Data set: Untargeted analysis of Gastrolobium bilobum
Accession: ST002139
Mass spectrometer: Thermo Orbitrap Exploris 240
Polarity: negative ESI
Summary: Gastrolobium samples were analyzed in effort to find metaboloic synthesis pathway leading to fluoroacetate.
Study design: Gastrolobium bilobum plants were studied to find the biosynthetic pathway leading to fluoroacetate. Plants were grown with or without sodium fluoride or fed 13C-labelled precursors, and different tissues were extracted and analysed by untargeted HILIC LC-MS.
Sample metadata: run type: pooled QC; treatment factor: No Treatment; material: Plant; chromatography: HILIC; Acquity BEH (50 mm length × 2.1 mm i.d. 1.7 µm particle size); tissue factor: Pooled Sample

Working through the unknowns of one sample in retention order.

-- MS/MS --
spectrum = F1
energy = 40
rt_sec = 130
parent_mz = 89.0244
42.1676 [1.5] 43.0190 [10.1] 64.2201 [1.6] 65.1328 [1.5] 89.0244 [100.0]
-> Ion formula C3H5O3-; adduct and structure open. This scan alone may not settle the call.
Peaks: m/z 89.0244 C3H5O3- (precursor) | m/z 43.0190 C2H3O- (loss of CH2O2)

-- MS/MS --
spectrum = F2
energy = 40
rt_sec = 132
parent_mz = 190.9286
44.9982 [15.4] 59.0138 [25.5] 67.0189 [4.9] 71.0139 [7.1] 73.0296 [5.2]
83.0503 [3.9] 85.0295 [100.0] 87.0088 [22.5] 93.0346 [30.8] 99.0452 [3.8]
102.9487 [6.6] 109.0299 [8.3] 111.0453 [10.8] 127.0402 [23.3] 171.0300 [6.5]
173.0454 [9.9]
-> Reads as inorganic or metal-containing ion. This scan alone may not settle the call. The spectrum may be mixed.

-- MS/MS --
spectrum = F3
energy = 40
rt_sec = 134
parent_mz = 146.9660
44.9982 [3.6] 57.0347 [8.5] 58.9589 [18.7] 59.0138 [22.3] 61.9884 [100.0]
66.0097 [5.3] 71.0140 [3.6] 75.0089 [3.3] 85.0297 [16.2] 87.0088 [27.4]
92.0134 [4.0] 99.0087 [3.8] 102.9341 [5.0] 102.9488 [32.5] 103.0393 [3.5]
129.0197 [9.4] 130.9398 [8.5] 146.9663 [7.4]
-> No formula scored well. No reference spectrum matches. The spectrum may be mixed.

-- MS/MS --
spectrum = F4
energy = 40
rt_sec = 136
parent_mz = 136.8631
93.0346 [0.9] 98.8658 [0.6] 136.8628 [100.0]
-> Reads as inorganic or metal-containing ion. This scan alone may not settle the call.

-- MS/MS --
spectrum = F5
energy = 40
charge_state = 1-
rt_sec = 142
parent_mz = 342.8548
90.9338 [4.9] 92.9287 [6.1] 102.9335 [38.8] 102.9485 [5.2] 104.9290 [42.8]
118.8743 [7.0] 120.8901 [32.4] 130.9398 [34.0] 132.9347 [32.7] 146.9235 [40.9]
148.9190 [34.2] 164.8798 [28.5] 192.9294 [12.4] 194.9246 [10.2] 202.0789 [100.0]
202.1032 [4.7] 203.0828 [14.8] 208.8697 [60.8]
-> Reads as inorganic or metal-containing ion.

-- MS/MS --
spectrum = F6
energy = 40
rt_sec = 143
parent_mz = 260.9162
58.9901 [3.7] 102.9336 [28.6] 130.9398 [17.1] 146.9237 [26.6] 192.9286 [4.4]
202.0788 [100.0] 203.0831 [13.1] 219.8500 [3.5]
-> Reads as inorganic or metal-containing ion.

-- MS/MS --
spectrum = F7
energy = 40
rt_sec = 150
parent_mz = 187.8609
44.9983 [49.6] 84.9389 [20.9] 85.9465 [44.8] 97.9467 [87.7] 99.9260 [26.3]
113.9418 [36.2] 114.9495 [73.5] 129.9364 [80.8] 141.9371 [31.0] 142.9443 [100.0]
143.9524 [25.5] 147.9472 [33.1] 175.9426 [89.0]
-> Reads as inorganic or metal-containing ion.

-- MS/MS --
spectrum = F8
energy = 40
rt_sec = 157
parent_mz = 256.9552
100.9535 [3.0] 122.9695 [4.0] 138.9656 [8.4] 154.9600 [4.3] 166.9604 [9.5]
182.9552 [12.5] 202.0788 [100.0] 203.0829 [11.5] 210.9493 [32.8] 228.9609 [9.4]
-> Reads as inorganic or metal-containing ion.

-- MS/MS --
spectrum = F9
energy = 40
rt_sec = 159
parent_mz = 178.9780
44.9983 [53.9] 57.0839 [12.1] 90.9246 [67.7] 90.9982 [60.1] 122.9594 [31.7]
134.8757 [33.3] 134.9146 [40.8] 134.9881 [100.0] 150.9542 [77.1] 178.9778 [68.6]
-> Reads as inorganic or metal-containing ion. The spectrum may be mixed.

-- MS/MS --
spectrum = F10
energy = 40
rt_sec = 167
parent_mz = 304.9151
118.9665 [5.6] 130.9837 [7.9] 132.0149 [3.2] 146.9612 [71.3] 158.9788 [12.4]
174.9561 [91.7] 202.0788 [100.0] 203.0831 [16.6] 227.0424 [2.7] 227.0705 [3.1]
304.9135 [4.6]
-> Reads as inorganic or metal-containing ion.

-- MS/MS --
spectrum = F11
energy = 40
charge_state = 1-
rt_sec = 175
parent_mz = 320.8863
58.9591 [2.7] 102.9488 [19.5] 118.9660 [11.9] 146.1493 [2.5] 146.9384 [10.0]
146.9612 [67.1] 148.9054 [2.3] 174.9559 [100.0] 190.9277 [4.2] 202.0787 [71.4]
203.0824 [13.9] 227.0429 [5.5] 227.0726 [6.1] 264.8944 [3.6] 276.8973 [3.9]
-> Reads as inorganic or metal-containing ion.

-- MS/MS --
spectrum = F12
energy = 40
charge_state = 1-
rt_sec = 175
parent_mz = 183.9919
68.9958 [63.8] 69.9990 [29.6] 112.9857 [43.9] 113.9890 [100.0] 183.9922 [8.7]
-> Ion formula C3HF6O2-; adduct and structure open. What was isolated is the M+1 isotope of that ion.

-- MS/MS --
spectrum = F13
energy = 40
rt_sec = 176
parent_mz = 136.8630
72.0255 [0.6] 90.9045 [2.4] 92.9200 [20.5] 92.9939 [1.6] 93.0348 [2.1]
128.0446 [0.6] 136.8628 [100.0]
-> Reads as inorganic or metal-containing ion. This scan alone may not settle the call.

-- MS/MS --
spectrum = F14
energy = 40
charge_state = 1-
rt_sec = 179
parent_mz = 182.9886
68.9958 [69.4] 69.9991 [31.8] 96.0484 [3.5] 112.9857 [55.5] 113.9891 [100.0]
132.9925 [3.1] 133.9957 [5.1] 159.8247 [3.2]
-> Ion formula probably C3HF6O2-. Much of the strong signal is not assigned to this ion.

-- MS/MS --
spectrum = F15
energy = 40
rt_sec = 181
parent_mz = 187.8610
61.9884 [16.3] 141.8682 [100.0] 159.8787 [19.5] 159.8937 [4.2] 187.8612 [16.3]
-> Reads as inorganic or metal-containing ion.
